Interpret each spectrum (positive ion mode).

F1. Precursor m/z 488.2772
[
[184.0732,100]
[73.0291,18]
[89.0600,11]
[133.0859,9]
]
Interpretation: Small ions: 133.0859 C6H13O3+, 89.0600 C4H9O2+, 73.0291 C3H5O2+. No formula scored well. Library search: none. tR 12.1 min.

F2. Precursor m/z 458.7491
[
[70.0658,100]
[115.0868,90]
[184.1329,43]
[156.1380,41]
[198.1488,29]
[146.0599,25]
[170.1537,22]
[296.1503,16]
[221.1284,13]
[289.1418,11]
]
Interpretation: Small ions: 115.0868 C5H11N2O+, 70.0658 C4H8N+. No formula scored well. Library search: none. tR 12.1 min.

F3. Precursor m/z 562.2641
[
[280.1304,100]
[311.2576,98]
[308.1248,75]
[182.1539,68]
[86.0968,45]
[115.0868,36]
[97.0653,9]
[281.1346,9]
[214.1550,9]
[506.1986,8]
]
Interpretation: Small ions: 115.0868 C5H11N2O+, 97.0653 C6H9O+, 86.0968 C5H12N+. No formula scored well. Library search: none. tR 12.1 min.

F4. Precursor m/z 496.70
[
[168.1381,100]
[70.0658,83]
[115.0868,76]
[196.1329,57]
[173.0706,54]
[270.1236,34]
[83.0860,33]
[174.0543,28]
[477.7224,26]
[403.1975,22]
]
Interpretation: Small ions: 115.0868 C5H11N2O+, 83.0860 C6H11+, 70.0658 C4H8N+. No formula scored well. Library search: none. tR 12.2 min.

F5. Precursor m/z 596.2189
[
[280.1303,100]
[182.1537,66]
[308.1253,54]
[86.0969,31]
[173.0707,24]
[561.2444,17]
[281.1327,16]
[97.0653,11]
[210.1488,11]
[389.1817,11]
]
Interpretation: Small ions: 97.0653 C6H9O+, 86.0969 C5H12N+. No formula scored well. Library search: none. tR 12.2 min.

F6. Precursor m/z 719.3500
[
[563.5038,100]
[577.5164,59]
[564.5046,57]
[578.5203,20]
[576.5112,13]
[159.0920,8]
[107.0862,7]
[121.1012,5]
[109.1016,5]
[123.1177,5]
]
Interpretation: Small ions: 159.0920 C10H11N2+, 121.1012 C9H13+, 109.1016 C8H13+, 107.0862 C8H11+. No formula scored well. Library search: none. tR 12.2 min.

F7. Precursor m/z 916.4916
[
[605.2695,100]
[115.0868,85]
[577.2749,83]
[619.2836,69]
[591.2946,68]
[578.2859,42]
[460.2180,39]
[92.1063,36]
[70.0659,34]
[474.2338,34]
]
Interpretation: Small ions: 115.0868 C5H11N2O+, 70.0659 C4H8N+. No formula scored well. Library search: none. tR 12.2 min.

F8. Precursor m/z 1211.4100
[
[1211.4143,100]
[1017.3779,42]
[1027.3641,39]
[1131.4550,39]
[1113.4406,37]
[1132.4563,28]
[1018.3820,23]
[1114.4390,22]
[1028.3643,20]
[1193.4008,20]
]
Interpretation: No formula scored well. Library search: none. tR 12.2 min.

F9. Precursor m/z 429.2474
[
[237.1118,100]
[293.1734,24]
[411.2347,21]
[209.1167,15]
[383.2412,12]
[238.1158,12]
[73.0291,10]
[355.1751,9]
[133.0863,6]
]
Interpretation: Small ions: 133.0863 C6H13O3+, 73.0291 C3H5O2+. No formula scored well. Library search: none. tR 12.3 min.

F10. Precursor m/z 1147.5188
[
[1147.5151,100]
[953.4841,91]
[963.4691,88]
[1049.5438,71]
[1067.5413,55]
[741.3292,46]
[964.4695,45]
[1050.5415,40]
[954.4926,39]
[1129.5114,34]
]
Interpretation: No formula scored well. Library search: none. tR 12.3 min.

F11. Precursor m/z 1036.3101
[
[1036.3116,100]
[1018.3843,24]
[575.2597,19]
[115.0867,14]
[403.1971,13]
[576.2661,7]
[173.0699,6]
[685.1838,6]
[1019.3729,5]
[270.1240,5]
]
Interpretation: Small ions: 115.0867 C5H11N2O+. No formula scored well. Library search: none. tR 12.3 min.

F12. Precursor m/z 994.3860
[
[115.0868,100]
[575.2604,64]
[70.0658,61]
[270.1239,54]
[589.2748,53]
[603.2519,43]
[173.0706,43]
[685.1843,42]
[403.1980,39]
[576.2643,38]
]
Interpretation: Small ions: 115.0868 C5H11N2O+, 70.0658 C4H8N+. No formula scored well. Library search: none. tR 12.3 min.

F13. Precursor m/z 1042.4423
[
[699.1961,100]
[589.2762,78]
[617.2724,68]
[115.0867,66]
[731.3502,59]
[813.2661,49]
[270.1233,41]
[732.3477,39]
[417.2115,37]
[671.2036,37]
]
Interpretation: Small ions: 115.0867 C5H11N2O+. No formula scored well. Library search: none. tR 12.3 min.

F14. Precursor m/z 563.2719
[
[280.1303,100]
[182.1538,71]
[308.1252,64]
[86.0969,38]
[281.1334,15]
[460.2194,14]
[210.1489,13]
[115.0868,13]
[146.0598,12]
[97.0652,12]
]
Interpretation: Small ions: 115.0868 C5H11N2O+, 97.0652 C6H9O+, 86.0969 C5H12N+. No formula scored well. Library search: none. tR 12.3 min.

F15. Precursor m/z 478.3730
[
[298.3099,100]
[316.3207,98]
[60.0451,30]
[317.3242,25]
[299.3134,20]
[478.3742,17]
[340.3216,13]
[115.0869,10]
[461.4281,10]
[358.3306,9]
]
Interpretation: Small ions: 115.0869 C5H11N2O+, 60.0451 C2H6NO+. No formula scored well. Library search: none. tR 12.3 min.

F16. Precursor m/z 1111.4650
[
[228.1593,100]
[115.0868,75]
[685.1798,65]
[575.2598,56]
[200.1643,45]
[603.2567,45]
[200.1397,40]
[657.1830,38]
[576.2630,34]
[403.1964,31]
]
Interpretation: Small ions: 115.0868 C5H11N2O+. No formula scored well. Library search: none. tR 12.4 min.

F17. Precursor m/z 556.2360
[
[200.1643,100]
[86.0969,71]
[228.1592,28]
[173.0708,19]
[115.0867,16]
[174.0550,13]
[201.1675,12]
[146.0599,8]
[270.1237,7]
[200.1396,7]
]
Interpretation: Small ions: 115.0867 C5H11N2O+, 86.0969 C5H12N+. No formula scored well. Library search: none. tR 12.4 min.

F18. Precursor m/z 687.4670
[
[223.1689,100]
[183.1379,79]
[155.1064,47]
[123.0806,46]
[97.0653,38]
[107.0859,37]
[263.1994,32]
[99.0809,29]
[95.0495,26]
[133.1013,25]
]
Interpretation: Small ions: 133.1013 C10H13+, 123.0806 C8H11O+, 107.0859 C8H11+, 99.0809 C6H11O+, 97.0653 C6H9O+, 95.0495 C6H7O+. No formula scored well. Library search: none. tR 12.4 min.

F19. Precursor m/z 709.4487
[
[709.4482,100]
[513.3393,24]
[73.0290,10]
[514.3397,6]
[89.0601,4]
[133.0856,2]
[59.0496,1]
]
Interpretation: Small ions: 89.0601 C4H9O2+, 73.0290 C3H5O2+. No formula scored well. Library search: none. tR 12.4 min.

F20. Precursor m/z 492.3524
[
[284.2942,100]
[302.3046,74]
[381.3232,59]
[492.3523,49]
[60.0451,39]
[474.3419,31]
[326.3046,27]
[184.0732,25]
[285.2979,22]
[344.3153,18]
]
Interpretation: No formula scored well. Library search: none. tR 12.4 min.

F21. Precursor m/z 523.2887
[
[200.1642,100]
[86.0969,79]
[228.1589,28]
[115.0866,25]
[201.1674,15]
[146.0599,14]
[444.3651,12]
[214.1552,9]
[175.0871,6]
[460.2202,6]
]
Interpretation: Small ions: 115.0866 C5H11N2O+, 86.0969 C5H12N+. No formula scored well. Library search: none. tR 12.5 min.

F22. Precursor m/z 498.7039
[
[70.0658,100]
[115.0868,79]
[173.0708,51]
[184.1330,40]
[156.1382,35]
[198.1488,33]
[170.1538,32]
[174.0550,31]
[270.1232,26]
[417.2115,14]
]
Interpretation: Small ions: 115.0868 C5H11N2O+, 70.0658 C4H8N+. No formula scored well. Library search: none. tR 12.5 min.

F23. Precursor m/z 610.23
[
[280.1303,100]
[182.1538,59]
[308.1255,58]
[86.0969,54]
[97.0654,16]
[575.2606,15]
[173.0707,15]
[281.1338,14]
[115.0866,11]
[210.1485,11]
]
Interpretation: Small ions: 115.0866 C5H11N2O+, 97.0654 C6H9O+, 86.0969 C5H12N+. No formula scored well. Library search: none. tR 12.5 min.

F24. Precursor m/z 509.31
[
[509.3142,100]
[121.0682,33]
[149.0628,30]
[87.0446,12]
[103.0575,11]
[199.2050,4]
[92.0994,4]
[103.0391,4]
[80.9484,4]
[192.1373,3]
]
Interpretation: Small ions: 103.0391 C4H7O3+, 87.0446 C4H7O2+. No formula scored well. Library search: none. tR 12.5 min.

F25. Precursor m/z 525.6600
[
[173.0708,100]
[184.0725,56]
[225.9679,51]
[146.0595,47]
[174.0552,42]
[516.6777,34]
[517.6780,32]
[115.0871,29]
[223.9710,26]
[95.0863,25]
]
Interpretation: Small ions: 115.0871 C5H11N2O+, 95.0863 C7H11+. No formula scored well. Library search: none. tR 12.5 min.

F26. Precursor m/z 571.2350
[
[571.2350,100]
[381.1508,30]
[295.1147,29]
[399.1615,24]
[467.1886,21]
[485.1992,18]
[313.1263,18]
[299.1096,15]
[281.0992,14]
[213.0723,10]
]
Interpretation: No formula scored well. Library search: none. tR 12.5 min.

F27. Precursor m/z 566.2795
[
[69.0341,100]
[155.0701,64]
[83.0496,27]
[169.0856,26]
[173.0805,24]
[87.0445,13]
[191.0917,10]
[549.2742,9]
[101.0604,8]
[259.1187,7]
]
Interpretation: Small ions: 101.0604 C5H9O2+, 87.0445 C4H7O2+, 83.0496 C5H7O+, 69.0341 C4H5O+. No formula scored well. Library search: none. tR 12.6 min.

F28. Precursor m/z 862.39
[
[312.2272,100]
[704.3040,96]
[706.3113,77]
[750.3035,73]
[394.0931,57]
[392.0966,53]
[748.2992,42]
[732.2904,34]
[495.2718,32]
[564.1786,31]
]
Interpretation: No formula scored well. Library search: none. tR 12.6 min.

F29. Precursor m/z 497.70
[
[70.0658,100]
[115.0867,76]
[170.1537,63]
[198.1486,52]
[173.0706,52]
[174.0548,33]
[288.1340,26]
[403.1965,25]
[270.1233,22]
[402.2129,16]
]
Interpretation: Small ions: 115.0867 C5H11N2O+, 70.0658 C4H8N+. No formula scored well. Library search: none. tR 12.7 min.

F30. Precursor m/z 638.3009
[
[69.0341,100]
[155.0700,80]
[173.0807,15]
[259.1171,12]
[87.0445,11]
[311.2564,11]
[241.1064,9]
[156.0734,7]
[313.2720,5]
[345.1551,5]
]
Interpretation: Small ions: 87.0445 C4H7O2+, 69.0341 C4H5O+. No formula scored well. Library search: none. tR 12.7 min.

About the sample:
Organism: Theonella swinhoei
MS platform: Q Exactive
Preparation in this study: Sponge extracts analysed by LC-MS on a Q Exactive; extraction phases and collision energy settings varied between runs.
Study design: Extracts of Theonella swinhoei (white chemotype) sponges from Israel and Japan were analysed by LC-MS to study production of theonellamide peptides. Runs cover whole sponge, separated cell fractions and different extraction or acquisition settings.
Material: sponge tissue
Data set: Theonella swinhoei (white chemotype)
